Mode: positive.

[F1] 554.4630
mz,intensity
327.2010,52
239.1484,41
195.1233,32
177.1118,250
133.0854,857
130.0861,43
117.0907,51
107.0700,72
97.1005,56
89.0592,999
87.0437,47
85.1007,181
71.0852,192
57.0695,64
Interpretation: Tentatively CCCCCCCCCCCCCCCOCCOCCOCCOCCOCCOCCOCCO or a related isomer (C29H60O8, [M+NH4]+). Class: Organooxygen compounds. RT = 656 s.
Ranked candidates for C29H60O8 [M+NH4]+: CCCCCCCCCCCCCCCOCCOCCOCCOCCOCCOCCOCCO: 63%; other: 37%
Peaks: 327.2010 C14H31O8+; 239.1484 C10H23O6+; 117.0907 C6H13O2+; 107.0700 C4H11O3+; 97.1005 C7H13+; 87.0437 C4H7O2+; 85.1007 C6H13+; 71.0852 C5H11+; 57.0695 C4H9+

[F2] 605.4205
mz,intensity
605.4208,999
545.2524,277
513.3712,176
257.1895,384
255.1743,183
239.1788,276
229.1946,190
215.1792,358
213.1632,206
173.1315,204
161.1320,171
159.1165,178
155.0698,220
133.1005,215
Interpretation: By mass alone: 173.1315 C13H17+, 161.1320 C12H17+, 159.1165 C12H15+, 155.0698 C8H11O3+, 133.1005 C10H13+. RT = 656 s

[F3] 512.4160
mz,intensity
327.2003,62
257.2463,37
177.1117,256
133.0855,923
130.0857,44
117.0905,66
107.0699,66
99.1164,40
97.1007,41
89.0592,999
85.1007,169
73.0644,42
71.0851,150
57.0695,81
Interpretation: Tentatively Dodecylheptaglycol, CCCCCCCCCCCCOCCOCCOCCOCCOCCOCCOCCO or a related isomer (C26H54O8, [M+NH4]+). Class: Organooxygen compounds. RT = 657 s.
Ranked candidates for C26H54O8 [M+NH4]+: Dodecylheptaglycol, CCCCCCCCCCCCOCCOCCOCCOCCOCCOCCOCCO: 69%; other: 31%
Peaks: 327.2003 C14H31O8+; 177.1117 C8H17O4+; 133.0855 C6H13O3+; 117.0905 C6H13O2+; 107.0699 C4H11O3+; 99.1164 C7H15+; 97.1007 C7H13+; 89.0592 C4H9O2+; 85.1007 C6H13+; 73.0644 C4H9O+; 71.0851 C5H11+; 57.0695 C4H9+

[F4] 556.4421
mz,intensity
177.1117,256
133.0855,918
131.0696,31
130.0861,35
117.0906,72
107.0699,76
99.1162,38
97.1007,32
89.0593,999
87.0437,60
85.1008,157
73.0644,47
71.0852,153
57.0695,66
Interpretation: Tentatively Octaethylene glycol monododecyl ether, CCCCCCCCCCCCOCCOCCOCCOCCOCCOCCOCCOCCO or a related isomer (C28H58O9, [M+NH4]+). Class: Organooxygen compounds. RT = 661 s.
Ranked candidates for C28H58O9 [M+NH4]+: Octaethylene glycol monododecyl ether, CCCCCCCCCCCCOCCOCCOCCOCCOCCOCCOCCOCCO: 57%; other: 43%
Peaks: 177.1117 C8H17O4+; 133.0855 C6H13O3+; 117.0906 C6H13O2+; 107.0699 C4H11O3+; 89.0593 C4H9O2+; 87.0437 C4H7O2+; 85.1008 C6H13+; 73.0644 C4H9O+; 71.0852 C5H11+; 57.0695 C4H9+

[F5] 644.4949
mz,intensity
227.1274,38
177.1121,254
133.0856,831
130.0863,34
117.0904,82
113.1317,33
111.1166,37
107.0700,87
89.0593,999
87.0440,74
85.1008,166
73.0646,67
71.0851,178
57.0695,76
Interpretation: Tentatively CCCCCCCCCCCCOCCOCCOCCOCCOCCOCCOCCOCCOCCOCCO or a related isomer (C32H66O11, [M+NH4]+). Class: Organooxygen compounds. RT = 663 s.
Ranked candidates for C32H66O11 [M+NH4]+: CCCCCCCCCCCCOCCOCCOCCOCCOCCOCCOCCOCCOCCOCCO: 52%; other: 48%
Peaks: 177.1121 C8H17O4+; 133.0856 C6H13O3+; 117.0904 C6H13O2+; 107.0700 C4H11O3+; 89.0593 C4H9O2+; 87.0440 C4H7O2+; 85.1008 C6H13+; 73.0646 C4H9O+; 71.0851 C5H11+; 57.0695 C4H9+

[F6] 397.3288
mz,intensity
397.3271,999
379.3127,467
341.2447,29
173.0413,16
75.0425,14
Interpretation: The ion is C22H46NaO4+. This ion alone may not settle the call. RT = 674 s

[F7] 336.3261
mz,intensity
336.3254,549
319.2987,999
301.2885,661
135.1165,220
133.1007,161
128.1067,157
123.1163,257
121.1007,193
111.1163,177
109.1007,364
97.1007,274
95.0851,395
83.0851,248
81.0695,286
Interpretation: A weak lead: FA 22:2 amide, C22H41NO, [M+H]+. RT = 677 s.
Peaks: 336.3254 C22H42NO+ (precursor); 319.2987 C22H39O+ loss of NH3; 301.2885 C22H37+ loss of H2O + NH3; 135.1165 C10H15+; 133.1007 C10H13+; 128.1067 C7H14NO+; 123.1163 C9H15+; 121.1007 C9H13+; 111.1163 C8H15+; 109.1007 C8H13+; 97.1007 C7H13+; 95.0851 C7H11+; 83.0851 C6H11+; 81.0695 C6H9+

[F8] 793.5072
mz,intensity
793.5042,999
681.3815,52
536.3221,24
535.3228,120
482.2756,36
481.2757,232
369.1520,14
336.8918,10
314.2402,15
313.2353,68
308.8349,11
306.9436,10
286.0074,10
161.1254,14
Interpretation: Ion formula probably C42H74NaO12+. RT = 686 s.
Ranked candidates for C42H74O12 [M+Na]+: CCCCC(CC)COC(=O)CCCCC(=O)OCC(C)COC(=O)CCCCC(=O)OCC(C)COC(=O)CCCCC(=O)OCC(CC)CCCC (in silico): 11%; other: 89%
Peaks: 793.5042 C42H74NaO12+ (precursor); 681.3815 C34H58NaO12+; 481.2757 C24H42NaO8+; 313.2353 C18H33O4+

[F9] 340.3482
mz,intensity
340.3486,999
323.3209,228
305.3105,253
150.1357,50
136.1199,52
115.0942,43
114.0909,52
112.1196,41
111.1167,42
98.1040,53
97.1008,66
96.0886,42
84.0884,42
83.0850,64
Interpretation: Mass differences fit NH3 to 323.3209, H2O + NH3 to 305.3105. By mass alone: 114.0909 C6H12NO+, 111.1167 C8H15+, 97.1008 C7H13+, 83.0850 C6H11+. RT = 691 s

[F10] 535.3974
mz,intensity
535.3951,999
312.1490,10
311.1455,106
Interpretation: Ion formula probably C30H56NaO6+. RT = 692 s.
Ranked candidates for C30H56O6 [M+Na]+: tris(2-ethylhexyl) propane-1,2,3-tricarboxylate, CCCCC(CC)COC(=O)CC(CC(=O)OCC(CC)CCCC)C(=O)OCC(CC)CCCC: 21%; CCCCC(CC)COC(=O)CC(C(=O)OCC(CC)CCCC)C(C(=O)OC)C(CC)CCCC: 3%; other: 76%
Peaks: 535.3951 C30H56NaO6+ (precursor); 311.1455 C14H24NaO6+

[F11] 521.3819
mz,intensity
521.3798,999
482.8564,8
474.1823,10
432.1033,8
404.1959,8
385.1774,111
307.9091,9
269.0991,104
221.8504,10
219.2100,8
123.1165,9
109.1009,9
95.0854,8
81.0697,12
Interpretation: By mass alone: 123.1165 C9H15+, 109.1009 C8H13+, 95.0854 C7H11+, 81.0697 C6H9+. RT = 696 s

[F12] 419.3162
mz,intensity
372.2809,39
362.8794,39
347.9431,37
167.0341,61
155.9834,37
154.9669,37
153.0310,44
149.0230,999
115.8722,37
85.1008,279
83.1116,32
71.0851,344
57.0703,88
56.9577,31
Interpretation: Formula candidates: C26H43O4+ 0.61. If right, neutral C26H42O4, [M+H]+. Assuming C26H43O4+: fragment formulas: 167.0341 C8H7O4+, 149.0230 C8H5O3+, 85.1008 C6H13+, 71.0851 C5H11+, 57.0703 C4H9+. RT = 696 s

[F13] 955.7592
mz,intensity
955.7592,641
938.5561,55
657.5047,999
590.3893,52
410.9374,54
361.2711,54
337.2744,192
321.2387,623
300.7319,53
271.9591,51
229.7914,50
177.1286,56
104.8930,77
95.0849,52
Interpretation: Ion formula probably C57H104NaO9+. RT = 697 s.
Peaks: 955.7592 C57H104NaO9+ (precursor); 361.2711 C21H38NaO3+; 321.2387 C18H34NaO3+; 95.0849 C7H11+

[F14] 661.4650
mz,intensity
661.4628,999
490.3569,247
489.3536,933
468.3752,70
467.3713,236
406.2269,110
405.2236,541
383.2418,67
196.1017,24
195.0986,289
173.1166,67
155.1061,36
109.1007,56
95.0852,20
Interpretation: Ion formula probably C37H66NaO8+. RT = 702 s.
Peaks: 661.4628 C37H66NaO8+ (precursor); 489.3536 C28H50NaO5+; 467.3713 C28H51O5+; 405.2236 C21H34NaO6+; 383.2418 C21H35O6+; 195.0986 C9H16NaO3+; 173.1166 C9H17O3+; 109.1007 C8H13+

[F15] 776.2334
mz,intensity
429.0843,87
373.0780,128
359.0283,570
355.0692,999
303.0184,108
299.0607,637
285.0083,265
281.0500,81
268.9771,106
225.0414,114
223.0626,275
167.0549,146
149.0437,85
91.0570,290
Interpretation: Reads as siloxane background ion. RT = 705 s

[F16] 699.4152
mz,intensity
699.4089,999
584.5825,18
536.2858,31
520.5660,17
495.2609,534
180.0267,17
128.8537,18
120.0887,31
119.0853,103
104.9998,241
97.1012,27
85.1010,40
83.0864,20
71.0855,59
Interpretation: By mass alone: 119.0853 C9H11+, 97.1012 C7H13+, 85.1010 C6H13+, 71.0855 C5H11+. RT = 707 s

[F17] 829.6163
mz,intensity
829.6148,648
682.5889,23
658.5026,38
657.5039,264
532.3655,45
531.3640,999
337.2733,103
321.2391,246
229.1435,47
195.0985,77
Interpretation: Ion formula probably C48H86NaO9+. RT = 710 s.
Peaks: 829.6148 C48H86NaO9+ (precursor); 657.5039 C39H70NaO6+; 531.3640 C30H52NaO6+; 337.2733 C21H37O3+; 321.2391 C18H34NaO3+; 229.1435 C12H21O4+; 195.0985 C9H16NaO3+

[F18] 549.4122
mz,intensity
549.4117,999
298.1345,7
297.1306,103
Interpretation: Ion formula probably C31H58NaO6+. This scan alone may not settle the call. RT = 712 s.
Peaks: 549.4117 C31H58NaO6+ (precursor); 297.1306 C13H22NaO6+

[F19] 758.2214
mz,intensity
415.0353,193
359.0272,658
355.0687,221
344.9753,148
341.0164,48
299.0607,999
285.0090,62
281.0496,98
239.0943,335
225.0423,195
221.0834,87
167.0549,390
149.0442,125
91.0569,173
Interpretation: Reads as siloxane background ion. RT = 712 s

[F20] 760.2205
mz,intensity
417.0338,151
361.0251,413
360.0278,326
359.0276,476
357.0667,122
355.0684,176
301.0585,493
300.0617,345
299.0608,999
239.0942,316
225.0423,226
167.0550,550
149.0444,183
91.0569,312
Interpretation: Reads as siloxane background ion. RT = 715 s

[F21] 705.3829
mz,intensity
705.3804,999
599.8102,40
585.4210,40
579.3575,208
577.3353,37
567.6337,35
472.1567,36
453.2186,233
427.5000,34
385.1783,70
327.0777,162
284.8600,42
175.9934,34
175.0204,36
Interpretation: Ion formula probably C36H58NaO12+. This scan alone may not settle the call. RT = 716 s

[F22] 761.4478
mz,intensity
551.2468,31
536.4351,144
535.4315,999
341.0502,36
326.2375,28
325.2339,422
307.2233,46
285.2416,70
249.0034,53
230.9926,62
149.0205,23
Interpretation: A weak lead: SQDG 28:0, C37H70O12S, [M+Na]+. RT = 720 s.
Peaks: 535.4315 C31H60NaO5+; 325.2339 C17H34NaO4+; 307.2233 C17H32NaO3+; 285.2416 C17H33O3+; 249.0034 C6H10NaO7S+

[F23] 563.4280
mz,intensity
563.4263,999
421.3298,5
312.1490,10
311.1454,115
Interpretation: Ion formula probably C32H60NaO6+. RT = 727 s.
Peaks: 563.4263 C32H60NaO6+ (precursor); 421.3298 C26H45O4+; 311.1454 C14H24NaO6+

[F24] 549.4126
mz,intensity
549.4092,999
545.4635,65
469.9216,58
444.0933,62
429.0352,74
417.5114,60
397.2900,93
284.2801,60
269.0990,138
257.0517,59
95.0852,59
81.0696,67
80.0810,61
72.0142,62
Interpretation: Ion formula probably C31H58NaO6+. This scan alone may not settle the call. RT = 731 s

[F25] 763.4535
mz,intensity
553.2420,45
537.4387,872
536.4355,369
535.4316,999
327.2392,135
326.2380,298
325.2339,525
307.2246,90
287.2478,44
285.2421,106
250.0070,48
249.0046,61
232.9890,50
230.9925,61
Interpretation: Ion formula probably C37H70NaO12S+. The selected precursor is its M+2 isotope peak. RT = 733 s

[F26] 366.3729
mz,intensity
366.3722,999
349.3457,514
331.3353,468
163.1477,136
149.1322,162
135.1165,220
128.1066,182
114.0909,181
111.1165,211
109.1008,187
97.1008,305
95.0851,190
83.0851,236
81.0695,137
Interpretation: A weak lead: FA 24:1 amide, C24H47NO, [M+H]+. RT = 735 s.
Peaks: 366.3722 C24H48NO+ (precursor); 349.3457 C24H45O+ loss of NH3; 331.3353 C24H43+ loss of H2O + NH3; 163.1477 C12H19+; 149.1322 C11H17+; 135.1165 C10H15+; 128.1066 C7H14NO+; 114.0909 C6H12NO+; 111.1165 C8H15+; 109.1008 C8H13+; 97.1008 C7H13+; 95.0851 C7H11+; 83.0851 C6H11+; 81.0695 C6H9+

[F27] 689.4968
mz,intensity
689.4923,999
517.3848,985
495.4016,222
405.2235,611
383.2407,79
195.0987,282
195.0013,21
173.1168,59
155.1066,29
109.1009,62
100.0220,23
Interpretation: Ion formula probably C39H70NaO8+. RT = 737 s.
Peaks: 689.4923 C39H70NaO8+ (precursor); 517.3848 C30H54NaO5+; 405.2235 C21H34NaO6+; 383.2407 C21H35O6+; 195.0987 C9H16NaO3+; 173.1168 C9H17O3+; 109.1009 C8H13+

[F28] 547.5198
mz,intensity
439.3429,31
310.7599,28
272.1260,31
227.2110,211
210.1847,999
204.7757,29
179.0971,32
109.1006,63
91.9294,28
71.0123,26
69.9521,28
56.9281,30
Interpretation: Formula candidates: C35H67N2O2+ 0.85. Assuming C35H67N2O2+: main product ions: 227.2110 C13H27N2O+, 210.1847 C13H24NO+, 109.1006 C8H13+. RT = 750 s

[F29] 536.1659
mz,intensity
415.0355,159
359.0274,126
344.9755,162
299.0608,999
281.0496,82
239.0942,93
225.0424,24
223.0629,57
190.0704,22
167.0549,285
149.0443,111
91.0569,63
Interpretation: Reads as siloxane background ion. RT = 760 s

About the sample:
Source given for the study: environmental samples
Acquired on: LTQ Orbitrap Elite
Preparation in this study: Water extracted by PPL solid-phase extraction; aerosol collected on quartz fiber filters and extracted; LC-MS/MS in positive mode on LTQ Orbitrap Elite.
Extract: PPL solid-phase extraction
Method: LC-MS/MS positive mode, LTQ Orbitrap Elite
Setting: pier ocean water
Latitude and longitude as deposited: 32.87 N, 117.26 W
Material: seawater or river water
Dataset: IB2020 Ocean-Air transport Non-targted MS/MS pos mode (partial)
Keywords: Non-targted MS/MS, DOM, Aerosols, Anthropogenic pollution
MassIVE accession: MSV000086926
